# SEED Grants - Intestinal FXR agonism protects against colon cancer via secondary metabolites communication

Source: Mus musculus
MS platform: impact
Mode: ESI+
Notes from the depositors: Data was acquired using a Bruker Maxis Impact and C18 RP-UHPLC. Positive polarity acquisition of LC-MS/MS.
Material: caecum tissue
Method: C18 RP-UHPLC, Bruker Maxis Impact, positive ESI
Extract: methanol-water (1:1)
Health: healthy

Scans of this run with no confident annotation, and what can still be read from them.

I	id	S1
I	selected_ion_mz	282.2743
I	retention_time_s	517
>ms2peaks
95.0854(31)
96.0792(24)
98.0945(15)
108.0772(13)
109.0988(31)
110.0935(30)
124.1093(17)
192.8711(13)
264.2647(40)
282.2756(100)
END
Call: Precursor loses H2O to 264.2647. No formula scored well. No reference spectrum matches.

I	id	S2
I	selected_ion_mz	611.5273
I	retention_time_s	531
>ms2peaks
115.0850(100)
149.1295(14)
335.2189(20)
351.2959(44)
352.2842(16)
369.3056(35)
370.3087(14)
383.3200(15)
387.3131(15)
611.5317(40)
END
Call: No formula scored well. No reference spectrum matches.

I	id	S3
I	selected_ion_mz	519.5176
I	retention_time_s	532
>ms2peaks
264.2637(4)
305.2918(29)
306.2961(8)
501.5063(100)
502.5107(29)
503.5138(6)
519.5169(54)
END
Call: Likely inorganic or metal-containing ion.

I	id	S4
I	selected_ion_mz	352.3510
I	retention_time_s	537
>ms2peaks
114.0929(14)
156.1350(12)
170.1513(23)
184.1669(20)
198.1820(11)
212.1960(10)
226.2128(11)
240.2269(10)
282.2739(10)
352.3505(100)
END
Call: No formula scored well. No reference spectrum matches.

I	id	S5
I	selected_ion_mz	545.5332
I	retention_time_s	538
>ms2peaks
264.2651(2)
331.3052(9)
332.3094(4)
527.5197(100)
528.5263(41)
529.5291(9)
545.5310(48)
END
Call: Likely inorganic or metal-containing ion.

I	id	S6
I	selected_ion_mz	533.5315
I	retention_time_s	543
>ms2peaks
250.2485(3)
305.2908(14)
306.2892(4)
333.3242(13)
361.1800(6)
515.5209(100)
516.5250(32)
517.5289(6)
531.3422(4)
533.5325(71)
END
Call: Likely inorganic or metal-containing ion.

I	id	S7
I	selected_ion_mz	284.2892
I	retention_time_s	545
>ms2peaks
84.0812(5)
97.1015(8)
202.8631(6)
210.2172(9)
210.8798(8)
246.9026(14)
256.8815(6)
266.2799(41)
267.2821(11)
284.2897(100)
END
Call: Fragments with one fitting formula: 84.0812 C5H10N+. No formula scored well. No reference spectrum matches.

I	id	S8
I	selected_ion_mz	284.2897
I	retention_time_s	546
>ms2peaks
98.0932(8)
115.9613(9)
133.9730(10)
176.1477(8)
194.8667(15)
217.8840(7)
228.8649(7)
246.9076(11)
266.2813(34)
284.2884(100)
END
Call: No formula scored well. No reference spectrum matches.

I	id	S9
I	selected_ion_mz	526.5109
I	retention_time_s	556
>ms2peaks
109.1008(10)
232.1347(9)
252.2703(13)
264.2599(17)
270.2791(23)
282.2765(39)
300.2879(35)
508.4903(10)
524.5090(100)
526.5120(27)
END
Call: Fragments with one fitting formula: 109.1008 C8H13+. No formula scored well. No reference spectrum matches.

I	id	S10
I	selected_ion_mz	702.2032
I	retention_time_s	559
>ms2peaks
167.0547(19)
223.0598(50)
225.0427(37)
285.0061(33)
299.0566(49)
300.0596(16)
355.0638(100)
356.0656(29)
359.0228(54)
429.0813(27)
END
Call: Likely siloxane background ion.

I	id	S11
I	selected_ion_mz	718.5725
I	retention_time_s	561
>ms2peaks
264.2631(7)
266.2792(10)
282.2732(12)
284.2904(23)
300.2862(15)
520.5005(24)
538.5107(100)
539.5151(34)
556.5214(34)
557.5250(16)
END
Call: Precursor loses C6H10O5 to 556.5214, C6H12O6 to 538.5107. No formula scored well. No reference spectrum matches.

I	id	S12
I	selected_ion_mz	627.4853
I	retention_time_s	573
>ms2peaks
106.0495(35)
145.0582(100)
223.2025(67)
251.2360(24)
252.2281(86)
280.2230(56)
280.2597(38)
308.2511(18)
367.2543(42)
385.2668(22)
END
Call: Fragments with one fitting formula: 106.0495 C3H8NO3+. No formula scored well. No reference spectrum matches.

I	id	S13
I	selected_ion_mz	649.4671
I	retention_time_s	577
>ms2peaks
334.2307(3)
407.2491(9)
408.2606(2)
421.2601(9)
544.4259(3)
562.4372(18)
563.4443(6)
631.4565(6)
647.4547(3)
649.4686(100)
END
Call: Precursor loses H2O to 631.4565. No formula scored well. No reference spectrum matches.

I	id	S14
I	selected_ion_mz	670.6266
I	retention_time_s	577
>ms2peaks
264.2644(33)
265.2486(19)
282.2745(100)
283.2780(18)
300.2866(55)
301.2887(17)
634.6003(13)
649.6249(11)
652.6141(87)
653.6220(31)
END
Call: Precursor loses H2O to 652.6141. No formula scored well. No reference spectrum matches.

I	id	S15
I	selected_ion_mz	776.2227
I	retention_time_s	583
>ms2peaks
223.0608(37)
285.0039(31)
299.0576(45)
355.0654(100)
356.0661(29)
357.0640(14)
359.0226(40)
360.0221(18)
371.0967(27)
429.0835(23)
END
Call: Likely siloxane background ion.

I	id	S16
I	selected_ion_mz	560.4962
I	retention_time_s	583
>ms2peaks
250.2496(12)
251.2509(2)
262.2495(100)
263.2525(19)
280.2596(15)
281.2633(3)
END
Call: Candidate ion formulas, none certain: C31H66N3O5+ 0.12. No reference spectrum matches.

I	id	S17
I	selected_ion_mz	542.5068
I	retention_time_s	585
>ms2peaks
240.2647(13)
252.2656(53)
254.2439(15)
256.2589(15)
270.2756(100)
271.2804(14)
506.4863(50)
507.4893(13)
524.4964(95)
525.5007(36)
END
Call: Precursor loses H2O to 524.4964, 2 H2O to 506.4863. No formula scored well. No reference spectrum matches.

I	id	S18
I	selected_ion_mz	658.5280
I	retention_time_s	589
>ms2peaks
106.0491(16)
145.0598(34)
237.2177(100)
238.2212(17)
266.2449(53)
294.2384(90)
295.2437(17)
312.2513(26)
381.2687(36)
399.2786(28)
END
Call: Fragments with one fitting formula: 145.0598 C5H9N2O3+, 106.0491 C3H8NO3+. No formula scored well. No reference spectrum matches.

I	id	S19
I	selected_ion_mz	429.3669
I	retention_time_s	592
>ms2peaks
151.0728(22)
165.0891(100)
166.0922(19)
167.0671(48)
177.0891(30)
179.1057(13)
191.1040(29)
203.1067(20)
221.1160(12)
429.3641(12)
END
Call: No formula scored well. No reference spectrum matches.

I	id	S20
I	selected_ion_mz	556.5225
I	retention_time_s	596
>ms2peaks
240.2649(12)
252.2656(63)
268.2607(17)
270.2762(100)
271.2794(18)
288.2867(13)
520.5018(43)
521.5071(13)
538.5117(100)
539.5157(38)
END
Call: Precursor loses H2O to 538.5117, 2 H2O to 520.5018. No formula scored well. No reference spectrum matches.

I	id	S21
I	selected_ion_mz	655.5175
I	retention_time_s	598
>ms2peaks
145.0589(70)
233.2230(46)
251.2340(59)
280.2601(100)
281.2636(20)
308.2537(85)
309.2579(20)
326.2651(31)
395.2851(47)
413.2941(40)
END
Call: No formula scored well. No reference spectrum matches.

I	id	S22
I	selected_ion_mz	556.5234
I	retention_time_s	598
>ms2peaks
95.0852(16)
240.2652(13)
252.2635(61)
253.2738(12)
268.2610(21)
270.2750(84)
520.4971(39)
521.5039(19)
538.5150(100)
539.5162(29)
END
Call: Fragments with one fitting formula: 95.0852 C7H11+. No formula scored well. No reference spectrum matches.

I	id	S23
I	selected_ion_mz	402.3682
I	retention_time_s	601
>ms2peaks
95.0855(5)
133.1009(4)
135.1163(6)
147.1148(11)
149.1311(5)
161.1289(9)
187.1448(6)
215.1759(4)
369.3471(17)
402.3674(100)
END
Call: Fragments with one fitting formula: 135.1163 C10H15+, 133.1009 C10H13+, 95.0855 C7H11+. No formula scored well. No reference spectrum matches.

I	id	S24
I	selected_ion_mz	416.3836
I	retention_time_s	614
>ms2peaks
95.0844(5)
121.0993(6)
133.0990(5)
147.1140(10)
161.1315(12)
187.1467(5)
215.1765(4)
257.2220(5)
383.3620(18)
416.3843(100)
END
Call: Fragments with one fitting formula: 161.1315 C12H17+. No formula scored well. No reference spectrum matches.

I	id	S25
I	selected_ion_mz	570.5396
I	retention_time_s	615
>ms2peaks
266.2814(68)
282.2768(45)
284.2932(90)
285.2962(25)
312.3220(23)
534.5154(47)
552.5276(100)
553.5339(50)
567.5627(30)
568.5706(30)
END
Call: Precursor loses H2O to 552.5276. No formula scored well. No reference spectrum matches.

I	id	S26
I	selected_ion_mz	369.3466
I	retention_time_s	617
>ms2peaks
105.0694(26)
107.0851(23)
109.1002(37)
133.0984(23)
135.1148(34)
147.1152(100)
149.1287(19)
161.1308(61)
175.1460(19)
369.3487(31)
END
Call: Fragments with one fitting formula: 109.1002 C8H13+, 107.0851 C8H11+, 105.0694 C8H9+. No formula scored well. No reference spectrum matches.

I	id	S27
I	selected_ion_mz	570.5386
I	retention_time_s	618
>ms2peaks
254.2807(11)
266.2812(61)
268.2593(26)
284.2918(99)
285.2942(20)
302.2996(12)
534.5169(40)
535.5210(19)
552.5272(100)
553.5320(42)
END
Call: Precursor loses H2O to 552.5272, 2 H2O to 534.5169. No formula scored well. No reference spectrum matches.

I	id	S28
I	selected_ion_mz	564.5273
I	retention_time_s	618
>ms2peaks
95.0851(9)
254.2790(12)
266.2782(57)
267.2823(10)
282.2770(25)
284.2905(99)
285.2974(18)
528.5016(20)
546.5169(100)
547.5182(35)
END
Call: Precursor loses H2O to 546.5169. Fragments with one fitting formula: 95.0851 C7H11+. No formula scored well. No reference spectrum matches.

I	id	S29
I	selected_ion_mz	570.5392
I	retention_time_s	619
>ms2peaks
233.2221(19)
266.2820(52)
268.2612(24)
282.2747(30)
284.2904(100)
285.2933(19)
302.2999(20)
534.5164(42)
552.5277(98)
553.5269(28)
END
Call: Precursor loses H2O to 552.5277, 2 H2O to 534.5164. No formula scored well. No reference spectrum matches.

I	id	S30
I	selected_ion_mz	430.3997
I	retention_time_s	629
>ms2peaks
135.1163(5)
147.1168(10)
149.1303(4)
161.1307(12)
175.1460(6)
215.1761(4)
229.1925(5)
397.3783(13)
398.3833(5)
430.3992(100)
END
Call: Fragments with one fitting formula: 147.1168 C11H15+, 135.1163 C10H15+. No formula scored well. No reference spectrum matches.

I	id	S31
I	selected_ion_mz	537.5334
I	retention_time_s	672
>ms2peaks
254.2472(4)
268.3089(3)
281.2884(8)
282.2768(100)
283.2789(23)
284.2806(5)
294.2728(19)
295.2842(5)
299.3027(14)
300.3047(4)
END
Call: Composition C34H69N2O2+; not identified further. A better scan would help confirm this.

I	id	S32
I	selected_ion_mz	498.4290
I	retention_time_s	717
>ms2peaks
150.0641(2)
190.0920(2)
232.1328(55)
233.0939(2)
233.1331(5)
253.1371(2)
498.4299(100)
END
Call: Best ion formula, uncertain: C33H56NO2+.
Peak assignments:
232.1328 C14H18NO2+
233.1331 C18H17+
498.4299 precursor

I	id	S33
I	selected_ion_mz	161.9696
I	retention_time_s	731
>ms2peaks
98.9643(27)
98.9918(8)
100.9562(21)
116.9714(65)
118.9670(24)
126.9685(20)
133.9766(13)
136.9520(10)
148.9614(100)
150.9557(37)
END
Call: Likely inorganic or metal-containing ion.

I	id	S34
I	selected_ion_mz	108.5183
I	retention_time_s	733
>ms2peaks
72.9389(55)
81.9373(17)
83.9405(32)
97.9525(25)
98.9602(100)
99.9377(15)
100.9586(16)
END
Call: Likely inorganic or metal-containing ion.
